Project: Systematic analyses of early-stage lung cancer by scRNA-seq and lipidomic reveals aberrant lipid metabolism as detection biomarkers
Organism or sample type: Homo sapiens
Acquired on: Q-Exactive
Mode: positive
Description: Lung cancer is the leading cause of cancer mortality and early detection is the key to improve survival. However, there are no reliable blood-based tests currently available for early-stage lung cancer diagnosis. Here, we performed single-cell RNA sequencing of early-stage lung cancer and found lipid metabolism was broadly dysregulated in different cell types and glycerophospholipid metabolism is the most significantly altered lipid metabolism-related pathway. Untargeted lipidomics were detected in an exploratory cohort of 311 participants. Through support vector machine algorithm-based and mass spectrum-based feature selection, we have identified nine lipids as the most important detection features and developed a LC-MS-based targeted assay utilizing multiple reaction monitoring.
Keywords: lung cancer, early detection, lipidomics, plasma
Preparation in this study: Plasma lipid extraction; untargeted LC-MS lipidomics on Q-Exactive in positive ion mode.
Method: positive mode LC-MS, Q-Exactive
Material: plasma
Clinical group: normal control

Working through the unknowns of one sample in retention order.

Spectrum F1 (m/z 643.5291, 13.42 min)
(643.530,0.87) [precursor]
(339.290,1.00) [C21H39O3+]
(287.238,0.63) [C20H31O+]
(269.227,0.37) [C20H29+]
(203.180,0.27) [C15H23+]
(133.101,0.29) [C10H13+]
(121.101,0.29) [C9H13+]
(95.086,0.44) [C7H11+]
(88.113,0.84)
(83.086,0.26) [C6H11+]
(81.070,0.39) [C6H9+]
(69.071,0.37) [C5H9+]
(67.055,0.38) [C5H7+]
(57.071,0.25) [C4H9+]
-> Likely formula C41H70O5 ([M+H]+, ion C41H71O5+).

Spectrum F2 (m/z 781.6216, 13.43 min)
(781.621,0.57) [precursor]
(723.561,0.06)
(722.548,0.23) [C40H78NNaO6P+ (C3H9N lost)]
(640.575,0.04)
(599.562,0.10)
(598.555,0.40)
(184.074,1.00)
(146.982,0.41)
(125.000,0.09)
(95.086,0.03)
(91.931,0.06)
(86.097,0.47) [C5H12N+]
(81.071,0.04) [C6H9+]
(71.074,0.06)
-> Tentative composition C43H87N2NaO6P+.

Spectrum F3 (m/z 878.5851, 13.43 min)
(820.617,0.05)
(811.605,0.18)
(810.598,0.43)
(628.540,0.05) [C35H76NNaO4P+]
(627.533,0.12)
(605.551,0.09)
(185.077,0.05)
(184.074,1.00)
(146.982,0.57) [C2H5NaO4P+]
(125.000,0.10)
(95.086,0.07) [C7H11+]
(86.097,0.42) [C5H12N+]
(81.071,0.06) [C6H9+]
(69.071,0.05) [C5H9+]
-> Tentative composition C47H86NNaO10P+. Another ion of the same compound would help confirm this.

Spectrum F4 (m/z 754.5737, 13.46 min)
(614.562,0.30)
(613.556,1.00) [C41H73O3+ (C2H8NO4P lost)]
(184.074,0.26)
(104.108,0.07) [C5H14NO+]
(95.086,0.10) [C7H11+]
(88.113,0.15) [C5H14N+]
(86.097,0.07) [C5H12N+]
(85.102,0.33) [C6H13+]
(71.086,0.47) [C5H11+]
(69.071,0.06) [C5H9+]
(67.055,0.08) [C5H7+]
(59.061,0.16)
(57.071,0.35) [C4H9+]
(57.034,0.13) [C3H5O+]
-> Tentative composition C43H81NO7P+.

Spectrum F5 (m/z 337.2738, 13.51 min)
(337.274,1.00) [precursor]
(109.102,0.18) [C8H13+]
(107.086,0.09) [C8H11+]
(103.076,0.10) [C5H11O2+]
(97.102,0.11) [C7H13+]
(95.086,0.38) [C7H11+]
(93.071,0.13) [C7H9+]
(83.086,0.15) [C6H11+]
(81.071,0.47) [C6H9+]
(69.071,0.28) [C5H9+]
(67.055,0.38) [C5H7+]
(59.061,0.14)
(57.034,0.09) [C3H5O+]
(55.055,0.09) [C4H7+]
-> A weak lead: MG 18:2, C21H38O4, [M+H-H2O]+.

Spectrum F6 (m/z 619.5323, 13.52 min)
(619.530,0.86) [precursor]
(602.523,0.32)
(601.521,1.00) [C39H69O4+ (H2O lost)]
(123.118,0.22) [C9H15+]
(121.102,0.30) [C9H13+]
(109.102,0.40) [C8H13+]
(107.086,0.22) [C8H11+]
(97.102,0.32) [C7H13+]
(95.086,0.82) [C7H11+]
(93.071,0.24) [C7H9+]
(83.086,0.36) [C6H11+]
(81.071,0.73) [C6H9+]
(69.071,0.48) [C5H9+]
(67.055,0.51) [C5H7+]
-> Likely formula C39H70O5 ([M+H]+, ion C39H71O5+).

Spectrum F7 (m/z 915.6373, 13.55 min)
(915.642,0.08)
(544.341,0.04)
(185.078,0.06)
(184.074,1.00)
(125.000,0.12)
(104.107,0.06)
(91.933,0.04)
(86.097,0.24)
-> Fragments with one fitting formula: 104.107 C5H14NO+, 86.097 C5H12N+. No formula scored well. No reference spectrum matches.

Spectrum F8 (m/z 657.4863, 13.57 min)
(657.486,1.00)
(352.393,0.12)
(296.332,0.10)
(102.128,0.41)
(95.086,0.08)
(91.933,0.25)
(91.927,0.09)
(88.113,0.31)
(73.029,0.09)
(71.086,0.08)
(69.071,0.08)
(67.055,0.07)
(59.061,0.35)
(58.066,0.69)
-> Tentative composition C39H70KO5+. Another ion of the same compound would help confirm this.

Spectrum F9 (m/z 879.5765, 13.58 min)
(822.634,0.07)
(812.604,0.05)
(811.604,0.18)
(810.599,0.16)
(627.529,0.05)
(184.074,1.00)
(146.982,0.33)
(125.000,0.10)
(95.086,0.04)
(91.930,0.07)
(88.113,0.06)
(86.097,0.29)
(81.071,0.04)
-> Fragments with one fitting formula: 88.113 C5H14N+, 86.097 C5H12N+. No formula scored well. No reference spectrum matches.

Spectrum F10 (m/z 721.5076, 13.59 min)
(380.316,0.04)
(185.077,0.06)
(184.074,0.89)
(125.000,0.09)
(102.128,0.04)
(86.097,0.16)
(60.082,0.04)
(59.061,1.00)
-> Fragments with one fitting formula: 86.097 C5H12N+, 59.061 C2H7N2+. No formula scored well. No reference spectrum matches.

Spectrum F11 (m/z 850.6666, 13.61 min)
(850.668,0.07) [precursor]
(185.077,0.08)
(184.074,1.00)
(125.000,0.11) [C2H6O4P+]
(102.128,0.03)
(86.097,0.21) [C5H12N+]
(60.082,0.04)
(59.061,0.04)
-> Probably PC O-42:5, C50H92NO7P, as [M+H]+.

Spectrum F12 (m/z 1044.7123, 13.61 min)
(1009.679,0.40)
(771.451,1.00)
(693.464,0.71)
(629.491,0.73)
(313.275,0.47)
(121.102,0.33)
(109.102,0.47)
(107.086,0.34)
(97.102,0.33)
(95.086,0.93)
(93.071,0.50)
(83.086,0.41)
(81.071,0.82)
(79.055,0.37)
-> Neutral losses: H2O + NH3 to 1009.679. Fragments with one fitting formula: 121.102 C9H13+, 109.102 C8H13+, 107.086 C8H11+, 97.102 C7H13+, 95.086 C7H11+, 93.071 C7H9+, 83.086 C6H11+, 81.071 C6H9+, 79.055 C6H7+. No formula scored well. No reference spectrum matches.

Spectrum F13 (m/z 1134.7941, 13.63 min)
(1117.784,0.09)
(1116.782,0.13) [C60H110NO17+ (H2O lost)]
(954.728,0.05) [C54H100NO12+ (C6H12O6 lost)]
(951.721,0.08) [C55H99O12+ (C5H13NO6 lost)]
(631.625,0.13)
(630.619,0.40) [C42H80NO2+]
(612.605,0.06)
(282.280,0.11) [C18H36NO+]
(265.272,0.12)
(264.269,1.00) [C18H34N+]
(262.253,0.18) [C18H32N+]
(252.269,0.09) [C17H34N+]
(95.086,0.08) [C7H11+]
(91.933,0.07)
-> Likely formula C60H111NO18 ([M+H]+, ion C60H112NO18+). Likely class: Sphingolipids. This scan alone may not settle the call.
Possible structures for C60H111NO18 [M+H]+ (probability): CCCCCCCCC=CCCCCCCCCCCCCCC(=O)NC(COC1OC(CO)C(OC2OC(CO)C(OC3OC(CO)C(O)C(O)C3O)C(O)C2O)C(O)C1O)C(O)C=CCCCCCCCCCCCCC, p=29%; iGb3Cer d18:1/24:1, CCCCCCCCC=CCCCCCCCCCCCCCC(=O)NC(COC1OC(CO)C(OC2OC(CO)C(O)C(OC3OC(CO)C(O)C(O)C3O)C2O)C(O)C1O)C(O)C=CCCCCCCCCCCCCC, p=11%; none of these, p=60%

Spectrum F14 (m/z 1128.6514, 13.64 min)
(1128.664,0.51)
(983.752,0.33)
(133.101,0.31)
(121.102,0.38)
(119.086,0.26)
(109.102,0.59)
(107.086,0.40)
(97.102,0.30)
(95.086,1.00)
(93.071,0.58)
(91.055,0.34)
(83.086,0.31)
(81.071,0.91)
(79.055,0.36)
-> Fragments with one fitting formula: 109.102 C8H13+, 107.086 C8H11+, 97.102 C7H13+, 95.086 C7H11+, 93.071 C7H9+, 91.055 C7H7+, 83.086 C6H11+, 81.071 C6H9+, 79.055 C6H7+. No formula scored well. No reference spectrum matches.

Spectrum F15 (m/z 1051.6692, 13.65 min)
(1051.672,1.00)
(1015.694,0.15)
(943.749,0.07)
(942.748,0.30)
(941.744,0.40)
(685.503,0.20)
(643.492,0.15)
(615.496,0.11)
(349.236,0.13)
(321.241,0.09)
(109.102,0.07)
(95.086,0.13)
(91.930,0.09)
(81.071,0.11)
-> Neutral losses: HCl to 1015.694. Fragments with one fitting formula: 109.102 C8H13+, 95.086 C7H11+, 81.071 C6H9+. No formula scored well. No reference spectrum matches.
